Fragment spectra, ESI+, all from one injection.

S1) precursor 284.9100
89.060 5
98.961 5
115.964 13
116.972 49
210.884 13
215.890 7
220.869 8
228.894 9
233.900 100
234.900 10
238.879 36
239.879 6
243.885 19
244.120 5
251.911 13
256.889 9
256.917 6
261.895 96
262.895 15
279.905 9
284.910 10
Reads as inorganic or metal-containing ion. Elutes at 381 s.

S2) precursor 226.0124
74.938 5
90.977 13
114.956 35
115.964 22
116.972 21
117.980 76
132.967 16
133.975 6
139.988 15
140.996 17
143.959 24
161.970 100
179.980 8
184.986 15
Reads as inorganic or metal-containing ion. Elutes at 386 s.

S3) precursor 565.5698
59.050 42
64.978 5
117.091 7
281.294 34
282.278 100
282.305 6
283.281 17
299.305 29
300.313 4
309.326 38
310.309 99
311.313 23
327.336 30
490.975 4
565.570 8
[M+H]+ of C36H72N2O2; probably N-[2-(hexadecanoylamino)ethyl]octadecanamide, CCCCCCCCCCCCCCCCCC(=O)NCCNC(=O)CCCCCCCCCCCCCCC or a near isomer. Class: Fatty Acyls. Elutes at 387 s.
Assigned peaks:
  m/z 59.050 C3H7O+
  m/z 117.091 C6H13O2+
  m/z 281.294 C18H37N2+
  m/z 282.278 C18H36NO+
  m/z 299.305 C18H39N2O+
  m/z 309.326 C20H41N2+
  m/z 310.309 C20H40NO+
  m/z 327.336 C20H43N2O+
  m/z 565.570 C36H73N2O2+ precursor
Possible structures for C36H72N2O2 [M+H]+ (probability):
  N-[2-(hexadecanoylamino)ethyl]octadecanamide, CCCCCCCCCCCCCCCCCC(=O)NCCNC(=O)CCCCCCCCCCCCCCC, p=78%
  other, p=22%

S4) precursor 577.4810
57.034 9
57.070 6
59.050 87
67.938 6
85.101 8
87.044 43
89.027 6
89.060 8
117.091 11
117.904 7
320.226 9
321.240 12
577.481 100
By mass alone: 117.091 C6H13O2+, 89.060 C4H9O2+, 87.044 C4H7O2+, 85.101 C6H13+, 59.050 C3H7O+, 57.070 C4H9+, 57.034 C3H5O+. Candidate ion formulas, none certain: C31H65N2O7+ (82% of fragment height). Elutes at 384 s.

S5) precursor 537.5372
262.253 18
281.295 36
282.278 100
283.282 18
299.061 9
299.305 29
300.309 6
[M+H]+ of C34H68N2O2; a weak lead is N-[2-(hexadecanoylamino)ethyl]hexadecanamide, CCCCCCCCCCCCCCCC(=O)NCCNC(=O)CCCCCCCCCCCCCCC or something close to it. Class: Fatty Acyls. Elutes at 388 s.
Assigned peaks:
  m/z 262.253 C18H32N+
  m/z 281.295 C18H37N2+
  m/z 282.278 C18H36NO+
  m/z 299.305 C18H39N2O+
Possible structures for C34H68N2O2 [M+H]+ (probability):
  N-[2-(hexadecanoylamino)ethyl]hexadecanamide, CCCCCCCCCCCCCCCC(=O)NCCNC(=O)CCCCCCCCCCCCCCC, p=67%
  other, p=33%

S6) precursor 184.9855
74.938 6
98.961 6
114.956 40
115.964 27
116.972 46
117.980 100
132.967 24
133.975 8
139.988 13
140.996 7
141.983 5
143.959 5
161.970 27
Reads as inorganic or metal-containing ion. Elutes at 383 s.

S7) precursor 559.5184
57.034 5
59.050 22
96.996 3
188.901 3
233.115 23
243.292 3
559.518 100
Best ion formula, uncertain: C36H67N2O2+. This scan alone may not settle the call. Elutes at 385 s.

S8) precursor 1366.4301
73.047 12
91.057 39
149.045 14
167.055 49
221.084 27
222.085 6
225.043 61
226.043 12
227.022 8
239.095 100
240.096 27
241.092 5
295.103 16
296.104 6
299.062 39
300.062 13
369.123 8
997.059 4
Reads as siloxane background ion. Elutes at 386 s.

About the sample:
Species: Homo sapiens
Acquired on: Q Exactive
Study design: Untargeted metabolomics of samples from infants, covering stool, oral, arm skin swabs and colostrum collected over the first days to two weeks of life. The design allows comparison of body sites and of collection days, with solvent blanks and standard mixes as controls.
Extract: ethanol-water (9:1)
Material: colostrum
Method: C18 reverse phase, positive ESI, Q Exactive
Tags: SEED, untargeted metabolomics, fecal
Accession: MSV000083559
